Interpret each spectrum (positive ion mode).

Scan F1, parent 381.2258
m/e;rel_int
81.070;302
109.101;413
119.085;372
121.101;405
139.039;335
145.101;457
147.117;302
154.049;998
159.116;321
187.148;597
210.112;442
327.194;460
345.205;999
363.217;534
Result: Likely formula C21H32O6 ([M+H]+, ion C21H33O6+). Class: Prenol lipids. (p = 0.83). Retention time: 3.8 min.
Annotated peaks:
81.070 = C6H9+
109.101 = C8H13+
119.085 = C9H11+
121.101 = C9H13+
139.039 = C7H7O3+
145.101 = C11H13+
147.117 = C11H15+
159.116 = C12H15+
187.148 = C14H19+
327.194 = C21H27O3+ loss of 3 H2O
345.205 = C21H29O4+ loss of 2 H2O
363.217 = C21H31O5+ loss of H2O

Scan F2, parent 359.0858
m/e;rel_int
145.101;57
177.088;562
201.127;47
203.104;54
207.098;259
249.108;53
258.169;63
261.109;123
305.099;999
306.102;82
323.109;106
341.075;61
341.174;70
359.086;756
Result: Precursor loses HCl to 323.109, H3PO4 to 261.109. Low-mass fragments fit 145.101 C11H13+. Formula: undetermined. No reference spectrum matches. Retention time: 3.8 min.

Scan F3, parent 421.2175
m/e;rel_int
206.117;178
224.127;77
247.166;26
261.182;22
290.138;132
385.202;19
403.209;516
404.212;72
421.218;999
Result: Likely formula C21H34O7 ([M+Na]+, ion C21H34NaO7+). This scan alone may not settle the call. (p = 0.87). Retention time: 3.8 min.
Annotated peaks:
247.166 = C14H24NaO2+
261.182 = C15H26NaO2+
403.209 = C21H32NaO6+ loss of H2O
421.218 = C21H34NaO7+ (precursor)

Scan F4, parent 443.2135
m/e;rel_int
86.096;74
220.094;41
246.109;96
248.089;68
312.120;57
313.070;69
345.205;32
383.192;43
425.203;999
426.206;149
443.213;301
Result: Likely formula C22H32N2O6 ([M+Na]+, ion C22H32N2NaO6+). (p = 0.83). Retention time: 3.8 min.
Annotated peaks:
86.096 = C5H12N+
220.094 = C10H15NNaO3+
246.109 = C12H17NNaO3+
248.089 = C11H15NNaO4+
312.120 = C16H19NNaO4+
383.192 = C20H28N2NaO4+ loss of C2H4O2
425.203 = C22H30N2NaO5+ loss of H2O
443.213 = C22H32N2NaO6+ (precursor)

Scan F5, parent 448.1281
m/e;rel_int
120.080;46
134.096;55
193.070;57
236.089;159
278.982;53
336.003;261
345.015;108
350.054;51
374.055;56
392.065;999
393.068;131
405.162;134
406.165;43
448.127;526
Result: Precursor loses C4H8 to 392.065. Low-mass fragments fit 134.096 C9H12N+. Ranked ion formulas (unconfirmed): C18H28NO8P2+, score 0.17. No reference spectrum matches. Retention time: 3.9 min.

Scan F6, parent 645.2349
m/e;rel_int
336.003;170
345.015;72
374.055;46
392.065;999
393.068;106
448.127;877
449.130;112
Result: Tentative composition C33H39O13+. The selected precursor is its M+2 isotope peak. Retention time: 3.9 min.

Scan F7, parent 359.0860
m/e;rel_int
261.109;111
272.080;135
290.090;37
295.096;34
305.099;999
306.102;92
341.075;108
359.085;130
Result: Tentative composition C14H21ClNaO7+. This ion alone may not settle the call. (p = 0.77). Retention time: 4.0 min.
Annotated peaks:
261.109 = C13H18NaO4+ loss of CH3ClO3
272.080 = C13H17ClO4+•
341.075 = C14H19ClNaO6+ loss of H2O
359.085 = C14H21ClNaO7+ (precursor)

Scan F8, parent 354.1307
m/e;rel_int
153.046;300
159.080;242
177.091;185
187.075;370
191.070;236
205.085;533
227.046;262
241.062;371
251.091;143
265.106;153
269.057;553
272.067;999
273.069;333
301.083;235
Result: Tentative composition C14H25ClNO7+. (p = 0.79). Retention time: 4.0 min.
Annotated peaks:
153.046 = C9H10Cl+
159.080 = C11H11O+
177.091 = C11H13O2+
187.075 = C12H11O2+
191.070 = C11H11O3+
205.085 = C12H13O3+
227.046 = C11H12ClO3+
241.062 = C12H14ClO3+
269.057 = C13H14ClO4+ loss of CH11NO3
272.067 = C12H15ClNO4+ loss of C2H10O3
301.083 = C14H18ClO5+ loss of 2 H2O + NH3

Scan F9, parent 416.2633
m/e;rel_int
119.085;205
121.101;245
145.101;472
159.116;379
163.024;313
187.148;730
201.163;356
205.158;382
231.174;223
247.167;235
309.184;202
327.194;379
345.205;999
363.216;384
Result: Likely formula C21H34O7 ([M+NH4]+, ion C21H38NO7+). (p = 0.79). Retention time: 4.0 min.
Annotated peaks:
119.085 = C9H11+
121.101 = C9H13+
145.101 = C11H13+
159.116 = C12H15+
163.024 = C5H7O6+
187.148 = C14H19+
201.163 = C15H21+
205.158 = C14H21O+
327.194 = C21H27O3+ loss of H11NO4
345.205 = C21H29O4+ loss of H9NO3
363.216 = C21H31O5+ loss of 2 H2O + NH3

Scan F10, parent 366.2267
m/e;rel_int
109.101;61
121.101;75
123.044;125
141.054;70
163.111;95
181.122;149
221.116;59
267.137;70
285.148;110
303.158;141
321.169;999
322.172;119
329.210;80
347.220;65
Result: Likely formula C20H28O5 ([M+NH4]+, ion C20H32NO5+). (p = 0.77). Retention time: 4.1 min.
Annotated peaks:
109.101 = C8H13+
121.101 = C9H13+
123.044 = C7H7O2+
141.054 = C7H9O3+
163.111 = C11H15O+
181.122 = C11H17O2+
221.116 = C13H17O3+
267.137 = C18H19O2+ loss of C2H13NO3
285.148 = C18H21O3+ loss of C2H11NO2
303.158 = C18H23O4+ loss of C2H9NO
321.169 = C18H25O5+ loss of C2H7N

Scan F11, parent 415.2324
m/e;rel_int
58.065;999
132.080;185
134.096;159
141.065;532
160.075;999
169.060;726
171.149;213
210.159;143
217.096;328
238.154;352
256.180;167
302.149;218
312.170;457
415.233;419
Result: [M+H]+ of C22H30N4O4; a weak lead is Tentoxin, CC(C)CC1NC(=O)C(C)N(C)C(=O)CNC(=O)C(=Cc2ccccc2)N(C)C1=O or something close to it. Class: Carboxylic acids and derivatives. (p = 0.67). Retention time: 4.2 min.
Structure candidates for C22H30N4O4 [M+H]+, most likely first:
Tentoxin, CC(C)CC1NC(=O)C(C)N(C)C(=O)CNC(=O)C(=Cc2ccccc2)N(C)C1=O: 0.67
something else: 0.33
Annotated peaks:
58.065 = C3H8N+
132.080 = C9H10N+
134.096 = C9H12N+
141.065 = C6H9N2O2+
160.075 = C10H10NO+
169.060 = C7H9N2O3+
171.149 = C9H19N2O+
210.159 = C11H20N3O+
217.096 = C12H13N2O2+
238.154 = C12H20N3O2+
256.180 = C16H22N3+
302.149 = C16H20N3O3+
312.170 = C18H22N3O2+
415.233 = C22H31N4O4+ (precursor)

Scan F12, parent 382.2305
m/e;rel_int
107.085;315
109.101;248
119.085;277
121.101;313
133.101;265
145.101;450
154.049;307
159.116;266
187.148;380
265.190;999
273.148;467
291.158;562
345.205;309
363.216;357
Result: Low-mass fragments fit 159.116 C12H15+, 154.049 C7H8NO3+, 145.101 C11H13+, 133.101 C10H13+, 121.101 C9H13+, 119.085 C9H11+, 109.101 C8H13+, 107.085 C8H11+. Formula: undetermined. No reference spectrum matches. Retention time: 4.2 min.

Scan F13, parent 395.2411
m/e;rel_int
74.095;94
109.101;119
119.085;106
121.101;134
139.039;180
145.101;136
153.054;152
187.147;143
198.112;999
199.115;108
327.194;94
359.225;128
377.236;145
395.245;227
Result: Likely formula C22H34O6 ([M+H]+, ion C22H35O6+). Retention time: 4.2 min.

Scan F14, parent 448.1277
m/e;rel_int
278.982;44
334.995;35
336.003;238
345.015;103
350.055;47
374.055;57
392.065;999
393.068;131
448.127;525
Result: Reads as metal adduct ion. (p = 0.50). Retention time: 4.3 min.

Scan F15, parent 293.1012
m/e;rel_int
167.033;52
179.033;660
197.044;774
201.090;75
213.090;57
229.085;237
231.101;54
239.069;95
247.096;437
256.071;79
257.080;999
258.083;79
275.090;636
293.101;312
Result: [M+H]+ of C15H16O6; probably Altenuene, COc1cc(O)c2c(c1)C1=CC(O)C(O)CC1(C)OC2=O or a near isomer. (p = 0.76). Retention time: 4.3 min.
Structure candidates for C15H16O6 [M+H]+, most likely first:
Altenuene, COc1cc(O)c2c(c1)C1=CC(O)C(O)CC1(C)OC2=O: 0.49
something else: 0.51
Annotated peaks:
167.033 = C8H7O4+
179.033 = C9H7O4+
197.044 = C9H9O5+ loss of C6H8O
201.090 = C13H13O2+ loss of C2H4O4
213.090 = C14H13O2+ loss of CH4O4
229.085 = C14H13O3+ loss of CH2O2 + H2O
231.101 = C14H15O3+ loss of CH2O3
239.069 = C15H11O3+ loss of 3 H2O
247.096 = C14H15O4+ loss of CH2O2
257.080 = C15H13O4+ loss of 2 H2O
275.090 = C15H15O5+ loss of H2O
293.101 = C15H17O6+ (precursor)

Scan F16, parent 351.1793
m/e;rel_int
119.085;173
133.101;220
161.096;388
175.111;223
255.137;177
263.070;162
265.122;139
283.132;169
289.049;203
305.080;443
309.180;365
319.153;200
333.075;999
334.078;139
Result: Reads as metal adduct ion. (p = 0.51). Retention time: 4.4 min.

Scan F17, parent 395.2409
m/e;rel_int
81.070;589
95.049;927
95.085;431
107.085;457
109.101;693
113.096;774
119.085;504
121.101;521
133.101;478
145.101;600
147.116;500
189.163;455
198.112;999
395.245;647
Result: Low-mass fragments fit 147.116 C11H15+, 145.101 C11H13+, 133.101 C10H13+, 121.101 C9H13+, 119.085 C9H11+, 113.096 C7H13O+, 109.101 C8H13+, 107.085 C8H11+, 95.085 C7H11+, 95.049 C6H7O+, 81.070 C6H9+. Formula: undetermined. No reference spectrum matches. Retention time: 4.4 min.

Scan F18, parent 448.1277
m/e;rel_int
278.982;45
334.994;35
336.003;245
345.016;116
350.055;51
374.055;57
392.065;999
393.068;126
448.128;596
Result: Reads as metal adduct ion. (p = 0.50). Retention time: 4.5 min.

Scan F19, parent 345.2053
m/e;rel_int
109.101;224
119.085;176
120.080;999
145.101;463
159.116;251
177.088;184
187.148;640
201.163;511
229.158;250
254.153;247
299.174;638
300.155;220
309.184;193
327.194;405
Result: Precursor loses H2O to 327.194, 2 H2O to 309.184. Low-mass fragments fit 159.116 C12H15+, 145.101 C11H13+, 120.080 C8H10N+, 119.085 C9H11+, 109.101 C8H13+. Often a marker: 120.080 (phenylalanine immonium); isomers are possible. Formula: undetermined. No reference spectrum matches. Retention time: 4.5 min.

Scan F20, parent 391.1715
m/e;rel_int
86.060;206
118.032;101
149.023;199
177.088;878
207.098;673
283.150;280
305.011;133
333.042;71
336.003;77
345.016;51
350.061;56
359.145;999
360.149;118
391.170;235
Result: Likely formula C19H28O7 ([M+Na]+, ion C19H28NaO7+). (p = 0.89). Retention time: 4.5 min.
Annotated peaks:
149.023 = C8H5O3+
177.088 = C9H14NaO2+
207.098 = C10H16NaO3+
283.150 = C13H24NaO5+
359.145 = C18H24NaO6+ loss of CH4O
391.170 = C19H28NaO7+ (precursor)

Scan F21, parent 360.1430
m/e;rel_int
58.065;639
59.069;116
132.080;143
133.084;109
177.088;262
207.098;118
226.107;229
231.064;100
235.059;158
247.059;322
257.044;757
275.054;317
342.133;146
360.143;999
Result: Likely formula C19H21NO6 ([M+H]+, ion C19H22NO6+). This scan alone may not settle the call. (p = 0.83). Retention time: 4.6 min.
Annotated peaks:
58.065 = C3H8N+
132.080 = C9H10N+
226.107 = C11H16NO4+
231.064 = C13H11O4+
235.059 = C12H11O5+
247.059 = C13H11O5+
257.044 = C14H9O5+
275.054 = C14H11O6+ loss of C5H11N
342.133 = C19H20NO5+ loss of H2O
360.143 = C19H22NO6+ (precursor)

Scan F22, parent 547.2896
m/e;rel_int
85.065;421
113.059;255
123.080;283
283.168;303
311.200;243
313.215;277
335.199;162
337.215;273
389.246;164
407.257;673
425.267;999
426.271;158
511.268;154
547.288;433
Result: Tentative composition C30H43O9+. (p = 0.59). Retention time: 4.6 min.
Annotated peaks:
85.065 = C5H9O+
113.059 = C6H9O2+
123.080 = C8H11O+
283.168 = C19H23O2+
311.200 = C21H27O2+
313.215 = C21H29O2+
335.199 = C23H27O2+
337.215 = C23H29O2+
389.246 = C27H33O2+
407.257 = C27H35O3+
425.267 = C27H37O4+
511.268 = C30H39O7+ loss of 2 H2O
547.288 = C30H43O9+ (precursor)

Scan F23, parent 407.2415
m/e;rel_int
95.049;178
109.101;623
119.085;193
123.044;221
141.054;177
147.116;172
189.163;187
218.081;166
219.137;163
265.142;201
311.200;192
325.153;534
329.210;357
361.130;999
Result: Likely formula C23H34O6 ([M+H]+, ion C23H35O6+). (p = 0.97). Retention time: 4.7 min.
Annotated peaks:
95.049 = C6H7O+
109.101 = C8H13+
119.085 = C9H11+
123.044 = C7H7O2+
141.054 = C7H9O3+
147.116 = C11H15+
189.163 = C14H21+
219.137 = C14H19O2+
311.200 = C21H27O2+ loss of C2H8O4
329.210 = C21H29O3+ loss of C2H6O3

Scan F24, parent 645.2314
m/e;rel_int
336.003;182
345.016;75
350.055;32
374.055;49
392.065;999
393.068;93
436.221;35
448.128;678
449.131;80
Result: Tentative composition C33H39O13+. The selected precursor is its M+2 isotope peak. Retention time: 4.7 min.

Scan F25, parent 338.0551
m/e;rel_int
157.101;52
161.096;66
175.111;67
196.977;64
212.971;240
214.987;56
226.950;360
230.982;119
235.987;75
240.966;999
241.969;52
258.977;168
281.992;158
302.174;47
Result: Reads as inorganic or metal-containing ion. This scan alone may not settle the call. (p = 0.78). Retention time: 4.7 min.

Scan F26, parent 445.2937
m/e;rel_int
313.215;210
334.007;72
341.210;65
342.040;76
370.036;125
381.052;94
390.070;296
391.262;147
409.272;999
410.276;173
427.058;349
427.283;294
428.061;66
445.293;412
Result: Likely formula C27H40O5 ([M+H]+, ion C27H41O5+). (p = 0.78). Retention time: 4.8 min.
Annotated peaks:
313.215 = C21H29O2+
341.210 = C22H29O3+
391.262 = C27H35O2+ loss of 3 H2O
409.272 = C27H37O3+ loss of 2 H2O
427.283 = C27H39O4+ loss of H2O
445.293 = C27H41O5+ (precursor)

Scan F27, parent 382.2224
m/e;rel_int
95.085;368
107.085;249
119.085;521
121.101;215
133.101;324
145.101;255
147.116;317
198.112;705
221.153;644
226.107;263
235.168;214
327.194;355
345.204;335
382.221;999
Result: Tentative composition C20H32NO6+. This scan alone may not settle the call. (p = 0.70). Retention time: 4.8 min.
Annotated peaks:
95.085 = C7H11+
107.085 = C8H11+
119.085 = C9H11+
121.101 = C9H13+
133.101 = C10H13+
145.101 = C11H13+
147.116 = C11H15+
198.112 = C10H16NO3+
221.153 = C14H21O2+
226.107 = C11H16NO4+
235.168 = C15H23O2+
382.221 = C20H32NO6+ (precursor)

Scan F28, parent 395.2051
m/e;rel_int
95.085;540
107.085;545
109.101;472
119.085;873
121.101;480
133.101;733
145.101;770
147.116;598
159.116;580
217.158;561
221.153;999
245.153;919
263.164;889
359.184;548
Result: Likely formula C21H30O7 ([M+H]+, ion C21H31O7+). This scan alone may not settle the call. (p = 0.77). Retention time: 4.8 min.
Structure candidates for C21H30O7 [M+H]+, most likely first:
Emerone C, Cc1oc(=O)c2c(c1C)OC1(C)C(C2)C(C)C(C)(O)OC1C(O)C(=O)C(C)C: 0.28
something else: 0.72
Annotated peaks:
95.085 = C7H11+
107.085 = C8H11+
109.101 = C8H13+
119.085 = C9H11+
121.101 = C9H13+
133.101 = C10H13+
145.101 = C11H13+
147.116 = C11H15+
159.116 = C12H15+
217.158 = C15H21O+
221.153 = C14H21O2+
245.153 = C16H21O2+
263.164 = C16H23O3+
359.184 = C21H27O5+ loss of 2 H2O

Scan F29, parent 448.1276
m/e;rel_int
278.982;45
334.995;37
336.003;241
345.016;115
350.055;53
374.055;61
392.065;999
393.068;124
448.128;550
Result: Reads as metal adduct ion. (p = 0.50). Retention time: 4.8 min.

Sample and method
Sample origin: Alternaria
Mass spectrometer: Q Exactive
Preparation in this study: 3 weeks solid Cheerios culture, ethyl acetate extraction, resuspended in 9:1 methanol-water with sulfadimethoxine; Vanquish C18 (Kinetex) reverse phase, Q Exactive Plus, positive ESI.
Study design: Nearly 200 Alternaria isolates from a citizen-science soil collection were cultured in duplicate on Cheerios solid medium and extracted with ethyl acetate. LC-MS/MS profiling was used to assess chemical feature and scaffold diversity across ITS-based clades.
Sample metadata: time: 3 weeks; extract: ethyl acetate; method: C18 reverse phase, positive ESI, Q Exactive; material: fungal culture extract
Project: Chemical and Genetic Fungal Diversity
Tags: LCMS, ALTERNARIA
Repository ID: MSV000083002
